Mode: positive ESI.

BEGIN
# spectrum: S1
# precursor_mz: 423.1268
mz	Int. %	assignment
123.032	31
147.039	13
165.050	27
223.087	14
225.112	14	C12H17O4+
233.082	20	C13H13O4+
244.065	24
291.086	100	C15H15O6+
291.983	14
293.102	14	C15H17O6+
END
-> Tentatively Oc1ccc(C2Oc3cc(OC4OCC(O)C(O)C4O)cc(O)c3CC2O)cc1O or a related isomer (C20H22O10, [M+H]+). This scan alone may not settle the call. Retention 1.9 min.
Possible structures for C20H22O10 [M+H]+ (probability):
  Oc1ccc(C2Oc3cc(OC4OCC(O)C(O)C4O)cc(O)c3CC2O)cc1O (17%)
  OCC1OC(Oc2cc(O)c3c(c2)OC(c2ccc(O)c(O)c2)C(O)C3)C(O)C1O (12%)
  Oc1cc(OC2OCC(O)C(O)C2O)c2c(c1)OC(c1ccc(O)c(O)c1)C(O)C2 (3%)
  Oc1cc(O)c2c(c1)OC(c1ccc(O)c(O)c1)C(OC1OCC(O)C(O)C1O)C2 (3%)
  other (65%)

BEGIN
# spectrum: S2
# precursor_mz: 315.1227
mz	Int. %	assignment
105.035	14	C7H5O+ benzoyl
112.084	7
149.003	10
149.060	100	C9H9O2+
150.073	7
180.071	7
181.076	7
241.094	9
296.085	8
296.156	9
END
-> [M+H]+ of C18H18O5, probably Diethylene glycol dibenzoate, O=C(OCCOCCOC(=O)c1ccccc1)c1ccccc1. Retention 1.9 min.
Possible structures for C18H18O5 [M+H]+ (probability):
  Diethylene glycol dibenzoate, O=C(OCCOCCOC(=O)c1ccccc1)c1ccccc1 (81%)
  other (19%)

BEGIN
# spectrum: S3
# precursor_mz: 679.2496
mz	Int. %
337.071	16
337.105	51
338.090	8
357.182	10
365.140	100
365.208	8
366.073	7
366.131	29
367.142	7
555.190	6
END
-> Ion formula probably C35H35N8O5S+. This scan alone may not settle the call. Retention 1.6 min.
Possible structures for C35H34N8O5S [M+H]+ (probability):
  [C-]#[N+]C(=Cc1cc2c(s1)-c1ccc(N(C)CCOC(=O)NCc3ccc(COc4nc(N)nc5nc[nH]c45)cc3)cc1C2(C)C)C(=O)OC (19%)
  COC(=O)C(C#N)=Cc1cc2c(s1)-c1ccc(N(C)CCOC(=O)NCc3ccc(COc4nc(N)nc5nc[nH]c45)cc3)cc1C2(C)C (9%)
  other (72%)

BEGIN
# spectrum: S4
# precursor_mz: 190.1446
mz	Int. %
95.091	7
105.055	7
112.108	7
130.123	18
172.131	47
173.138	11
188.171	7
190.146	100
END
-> Composition C9H20NO3+; not identified further. This scan alone may not settle the call. Retention 2.1 min.

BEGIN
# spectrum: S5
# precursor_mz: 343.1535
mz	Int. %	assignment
105.035	24	C7H5O+
125.093	10
163.075	100	C10H11O2+
164.075	6
165.074	5
187.107	7
314.001	13
323.227	10
331.215	6
332.263	6
END
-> Tentatively Di(propylene glycol) dibenzoate, CC(COCC(C)OC(=O)c1ccccc1)OC(=O)c1ccccc1 (C20H22O5, [M+H]+). This scan alone may not settle the call. Retention 0.9 min.
Possible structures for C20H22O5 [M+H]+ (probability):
  Di(propylene glycol) dibenzoate, CC(COCC(C)OC(=O)c1ccccc1)OC(=O)c1ccccc1 (56%)
  2-(2-benzoyloxypropoxy)propyl benzoate, CC(COC(=O)c1ccccc1)OCC(C)OC(=O)c1ccccc1 (8%)
  3-(3-benzoyloxypropoxy)propyl benzoate, O=C(OCCCOCCCOC(=O)c1ccccc1)c1ccccc1 (5%)
  other (31%)

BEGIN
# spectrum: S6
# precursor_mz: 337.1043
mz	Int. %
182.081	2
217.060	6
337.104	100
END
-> Ion formula probably C20H17O5+. This scan alone may not settle the call. Retention 1.8 min.

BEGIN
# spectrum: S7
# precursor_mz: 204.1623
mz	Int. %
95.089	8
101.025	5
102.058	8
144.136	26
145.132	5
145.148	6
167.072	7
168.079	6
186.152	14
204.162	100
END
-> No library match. No formula scored well. Neutral losses: H2O to 186.152. Retention 2.1 min.

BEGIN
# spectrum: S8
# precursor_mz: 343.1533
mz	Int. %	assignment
105.010	16
163.075	100	C10H11O2+
164.081	21
167.082	8
223.137	11
235.244	5
262.847	8
305.111	8
341.169	11
341.216	9
END
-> [M+H]+ of C20H22O5, probably Di(propylene glycol) dibenzoate, CC(COCC(C)OC(=O)c1ccccc1)OC(=O)c1ccccc1. Retention 1.8 min.
Possible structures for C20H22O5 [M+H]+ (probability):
  Di(propylene glycol) dibenzoate, CC(COCC(C)OC(=O)c1ccccc1)OC(=O)c1ccccc1 (80%)
  other (20%)

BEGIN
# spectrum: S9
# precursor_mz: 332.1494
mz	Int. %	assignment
105.032	7	C7H5O+
149.061	100	C9H9O2+
150.094	10
188.067	9
249.168	8
266.156	7
274.272	3
283.149	8
313.173	12
313.247	11
END
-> Composition C18H22NO5+; not identified further. This scan alone may not settle the call. Retention 1.6 min.

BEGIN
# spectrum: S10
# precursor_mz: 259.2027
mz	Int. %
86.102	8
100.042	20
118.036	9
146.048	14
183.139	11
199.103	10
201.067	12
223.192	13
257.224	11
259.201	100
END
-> Ion formula probably C13H27N2O3+. This scan alone may not settle the call. Retention 2.1 min.

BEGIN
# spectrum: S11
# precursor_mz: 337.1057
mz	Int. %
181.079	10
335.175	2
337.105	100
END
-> Composition C18H18NaO5+; not identified further. Another ion of the same compound would help confirm this. Retention 1.5 min.

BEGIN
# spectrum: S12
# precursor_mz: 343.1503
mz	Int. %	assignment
105.006	15
116.067	19
145.066	11	C10H9O+
160.085	14
163.032	17
163.076	100	C10H11O2+
164.085	13
291.038	15
331.216	9
341.227	17
END
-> Tentatively Di(propylene glycol) dibenzoate, CC(COCC(C)OC(=O)c1ccccc1)OC(=O)c1ccccc1 (C20H22O5, [M+H]+). This scan alone may not settle the call. Retention 2.0 min.
Possible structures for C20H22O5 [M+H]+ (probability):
  Di(propylene glycol) dibenzoate, CC(COCC(C)OC(=O)c1ccccc1)OC(=O)c1ccccc1 (50%)
  2-(2-benzoyloxypropoxy)propyl benzoate, CC(COC(=O)c1ccccc1)OCC(C)OC(=O)c1ccccc1 (7%)
  3-(3-benzoyloxypropoxy)propyl benzoate, O=C(OCCCOCCCOC(=O)c1ccccc1)c1ccccc1 (5%)
  other (38%)

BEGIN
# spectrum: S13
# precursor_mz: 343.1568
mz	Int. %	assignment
105.055	3
157.082	6
163.026	9
163.052	31
163.077	100	C10H11O2+
164.079	23
248.007	6
317.015	6
341.175	3
END
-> Tentatively Di(propylene glycol) dibenzoate, CC(COCC(C)OC(=O)c1ccccc1)OC(=O)c1ccccc1 (C20H22O5, [M+H]+). This scan alone may not settle the call. Retention 0.9 min.
Possible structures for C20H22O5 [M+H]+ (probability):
  Di(propylene glycol) dibenzoate, CC(COCC(C)OC(=O)c1ccccc1)OC(=O)c1ccccc1 (55%)
  2-(2-benzoyloxypropoxy)propyl benzoate, CC(COC(=O)c1ccccc1)OCC(C)OC(=O)c1ccccc1 (7%)
  3-(3-benzoyloxypropoxy)propyl benzoate, O=C(OCCCOCCCOC(=O)c1ccccc1)c1ccccc1 (4%)
  other (34%)

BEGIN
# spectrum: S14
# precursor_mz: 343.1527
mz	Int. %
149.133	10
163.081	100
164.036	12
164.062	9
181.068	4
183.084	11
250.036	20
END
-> Composition C20H23O5+; not identified further. This scan alone may not settle the call. Some main peaks are unassigned, so the spectrum may be mixed. Retention 1.6 min.

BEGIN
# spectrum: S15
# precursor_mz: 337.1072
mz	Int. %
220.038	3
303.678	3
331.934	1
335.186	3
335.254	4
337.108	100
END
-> Ion formula probably C20H17O5+. This scan alone may not settle the call. Retention 1.7 min.

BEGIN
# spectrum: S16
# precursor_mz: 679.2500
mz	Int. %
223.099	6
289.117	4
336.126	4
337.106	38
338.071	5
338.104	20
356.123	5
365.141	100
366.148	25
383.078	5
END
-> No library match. Formula candidates: C33H44O13P+ (score 0.10, explains 91%). Retention 2.0 min.

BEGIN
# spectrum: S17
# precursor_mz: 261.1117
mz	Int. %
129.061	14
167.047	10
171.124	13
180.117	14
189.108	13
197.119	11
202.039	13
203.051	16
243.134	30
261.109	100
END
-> Ion formula probably C15H17O4+. This scan alone may not settle the call. Retention 0.9 min.

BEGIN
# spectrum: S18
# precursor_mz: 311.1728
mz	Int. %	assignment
110.075	19
156.078	38	C6H10N3O2+
164.086	18
181.067	21
207.146	12	C7H19N4O3+
224.047	21
233.221	12
265.165	34	C13H21N4O2+
293.150	25
311.170	100	C14H23N4O4+ (precursor)
END
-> Ion C14H23N4O4+, likely [M+H]+ of C14H22N4O4; structure open. This scan alone may not settle the call. Retention 2.1 min.

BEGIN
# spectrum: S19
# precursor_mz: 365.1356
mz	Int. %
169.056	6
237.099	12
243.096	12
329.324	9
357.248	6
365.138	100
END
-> Ion formula probably C20H22NaO5+. This scan alone may not settle the call. Retention 1.4 min.

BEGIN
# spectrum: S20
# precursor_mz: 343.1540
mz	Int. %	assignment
105.034	68	C7H5O+
163.077	100	C10H11O2+
164.075	31
170.065	5
178.037	14
181.054	16
181.110	15
199.090	23
259.012	8
313.163	15
END
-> Likely Di(propylene glycol) dibenzoate, CC(COCC(C)OC(=O)c1ccccc1)OC(=O)c1ccccc1 or a close isomer (C20H22O5, [M+H]+). Retention 1.0 min.
Possible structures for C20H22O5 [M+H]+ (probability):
  Di(propylene glycol) dibenzoate, CC(COCC(C)OC(=O)c1ccccc1)OC(=O)c1ccccc1 (49%)
  2-(2-benzoyloxypropoxy)propyl benzoate, CC(COC(=O)c1ccccc1)OCC(C)OC(=O)c1ccccc1 (11%)
  3-(3-benzoyloxypropoxy)propyl benzoate, O=C(OCCCOCCCOC(=O)c1ccccc1)c1ccccc1 (7%)
  2-(1-benzoyloxypropan-2-yloxy)propyl benzoate, CC(COC(=O)c1ccccc1)OC(C)COC(=O)c1ccccc1 (6%)
  other (27%)

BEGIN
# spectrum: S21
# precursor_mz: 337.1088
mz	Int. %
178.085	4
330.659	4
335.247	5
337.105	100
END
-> Ion formula probably C20H17O5+. This scan alone may not settle the call. Retention 1.7 min.

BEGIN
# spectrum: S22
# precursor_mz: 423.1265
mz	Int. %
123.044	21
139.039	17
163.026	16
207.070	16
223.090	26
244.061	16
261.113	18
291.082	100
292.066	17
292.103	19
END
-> Ion formula probably C20H23O10+. Some main peaks are unassigned, so the spectrum may be mixed. Retention 1.9 min.

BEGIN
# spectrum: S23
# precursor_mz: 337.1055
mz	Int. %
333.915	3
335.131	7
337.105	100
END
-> Ion formula probably C18H18NaO5+. Another ion of the same compound would help confirm this. Retention 1.5 min.

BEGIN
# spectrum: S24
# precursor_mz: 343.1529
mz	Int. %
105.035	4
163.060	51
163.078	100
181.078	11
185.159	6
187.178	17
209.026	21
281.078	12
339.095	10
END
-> Ion formula probably C20H23O5+. Some main peaks are unassigned, so the spectrum may be mixed. Retention 1.5 min.

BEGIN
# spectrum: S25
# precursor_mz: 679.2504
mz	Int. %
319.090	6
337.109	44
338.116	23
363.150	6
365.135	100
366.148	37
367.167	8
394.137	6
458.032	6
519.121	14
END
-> Ion formula probably C35H35N8O5S+. This scan alone may not settle the call. Retention 1.8 min.
Possible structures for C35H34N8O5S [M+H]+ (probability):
  [C-]#[N+]C(=Cc1cc2c(s1)-c1ccc(N(C)CCOC(=O)NCc3ccc(COc4nc(N)nc5nc[nH]c45)cc3)cc1C2(C)C)C(=O)OC (19%)
  COC(=O)C(C#N)=Cc1cc2c(s1)-c1ccc(N(C)CCOC(=O)NCc3ccc(COc4nc(N)nc5nc[nH]c45)cc3)cc1C2(C)C (6%)
  other (75%)

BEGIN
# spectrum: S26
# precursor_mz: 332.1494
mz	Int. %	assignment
149.061	100	C9H9O2+
150.052	25
150.074	30
167.070	30	C9H11O3+
226.127	16
270.066	7
283.120	24
330.104	17
END
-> Ion formula probably C18H22NO5+. Retention 1.8 min.

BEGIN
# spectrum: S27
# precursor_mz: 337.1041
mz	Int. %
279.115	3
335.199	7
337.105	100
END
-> Ion formula probably C18H18NaO5+. Another ion of the same compound would help confirm this. Retention 1.3 min.

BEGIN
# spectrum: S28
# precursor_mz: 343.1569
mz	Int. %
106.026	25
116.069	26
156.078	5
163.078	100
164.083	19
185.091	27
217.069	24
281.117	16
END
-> Composition C20H23O5+; not identified further. This scan alone may not settle the call. Some main peaks are unassigned, so the spectrum may be mixed. Retention 1.8 min.

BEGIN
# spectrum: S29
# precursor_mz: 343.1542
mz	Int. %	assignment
163.041	10	C9H7O3+
163.077	100	C10H11O2+
164.075	14
164.213	9
313.206	8
END
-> [M+H]+ of C20H22O5, probably Di(propylene glycol) dibenzoate, CC(COCC(C)OC(=O)c1ccccc1)OC(=O)c1ccccc1. Retention 1.6 min.
Possible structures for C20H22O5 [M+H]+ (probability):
  Di(propylene glycol) dibenzoate, CC(COCC(C)OC(=O)c1ccccc1)OC(=O)c1ccccc1 (80%)
  other (20%)

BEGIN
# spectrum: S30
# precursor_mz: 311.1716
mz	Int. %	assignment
110.062	6
136.006	3
138.069	3
156.038	4
156.080	13	C11H10N+
156.106	4
222.175	3
224.065	7	C9H10N3O4+
265.166	6	C13H21N4O2+
311.172	100	C14H23N4O4+ (precursor)
END
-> Ion C14H23N4O4+, likely [M+H]+ of C14H22N4O4; structure open. This scan alone may not settle the call. Retention 2.2 min.

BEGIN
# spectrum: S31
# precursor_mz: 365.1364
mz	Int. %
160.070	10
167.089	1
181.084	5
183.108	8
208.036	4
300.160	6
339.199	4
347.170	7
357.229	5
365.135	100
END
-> Ion formula probably C20H22NaO5+. Another ion of the same compound would help confirm this. Retention 1.9 min.

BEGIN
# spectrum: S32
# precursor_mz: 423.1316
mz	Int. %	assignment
147.051	17
151.037	16
165.041	13	C5H9O6+
165.057	23
211.105	14
233.083	17	C13H13O4+
246.078	15
291.084	100	C15H15O6+
292.092	13
293.094	14
END
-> Tentatively Oc1ccc(C2Oc3cc(OC4OCC(O)C(O)C4O)cc(O)c3CC2O)cc1O or a related isomer (C20H22O10, [M+H]+). This scan alone may not settle the call. Retention 1.9 min.
Possible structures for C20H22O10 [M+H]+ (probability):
  OCC1OC(Oc2cc(O)c3c(c2)OC(c2ccc(O)c(O)c2)C(O)C3)C(O)C1O (11%)
  Oc1ccc(C2Oc3cc(OC4OCC(O)C(O)C4O)cc(O)c3CC2O)cc1O (9%)
  Oc1cc(O)c2c(c1)OC(c1ccc(O)c(O)c1)C(OC1OCC(O)C(O)C1O)C2 (3%)
  other (77%)

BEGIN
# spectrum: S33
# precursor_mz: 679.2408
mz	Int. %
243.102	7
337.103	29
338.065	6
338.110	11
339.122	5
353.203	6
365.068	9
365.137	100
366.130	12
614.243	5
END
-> Ion formula probably C35H35N8O5S+. This scan alone may not settle the call. Retention 1.9 min.
Possible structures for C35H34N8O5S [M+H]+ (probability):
  [C-]#[N+]C(=Cc1cc2c(s1)-c1ccc(N(C)CCOC(=O)NCc3ccc(COc4nc(N)nc5nc[nH]c45)cc3)cc1C2(C)C)C(=O)OC (19%)
  COC(=O)C(C#N)=Cc1cc2c(s1)-c1ccc(N(C)CCOC(=O)NCc3ccc(COc4nc(N)nc5nc[nH]c45)cc3)cc1C2(C)C (6%)
  other (75%)

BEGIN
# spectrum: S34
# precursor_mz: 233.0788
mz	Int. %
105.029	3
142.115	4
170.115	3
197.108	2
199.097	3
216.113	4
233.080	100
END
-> Ion formula probably C11H14NaO4+. Another ion of the same compound would help confirm this. Retention 0.9 min.

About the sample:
Sample origin: Homo sapiens
Mass spectrometer: maXis
Sample metadata: method: reverse phase C18, positive ESI, maXis II; clinical group: deceased; material: skin swab; extract: 80% methanol; treatment: decomposition of donor body outdoors
Project: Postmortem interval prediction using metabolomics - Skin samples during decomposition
